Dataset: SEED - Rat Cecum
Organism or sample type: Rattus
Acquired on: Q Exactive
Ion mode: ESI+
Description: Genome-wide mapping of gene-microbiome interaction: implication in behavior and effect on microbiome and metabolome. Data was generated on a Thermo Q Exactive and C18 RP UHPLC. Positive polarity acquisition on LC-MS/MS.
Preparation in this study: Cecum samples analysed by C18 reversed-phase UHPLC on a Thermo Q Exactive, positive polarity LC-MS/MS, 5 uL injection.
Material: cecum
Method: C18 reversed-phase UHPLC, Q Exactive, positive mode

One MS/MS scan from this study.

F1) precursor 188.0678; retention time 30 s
strong (>30%): 70.0653 [C4H8N+]
medium (5-30%): 88.0216 142.1221 72.0809 164.9838 177.1933 88.8933 102.0547 [C4H8NO2+]
weak (<5%): 85.0815
-> Likely Phenylalanine, NC(Cc1ccccc1)C(=O)O (C9H11NO2, [M+Na]+). This ion alone may not settle the call. Confidence 0.78.
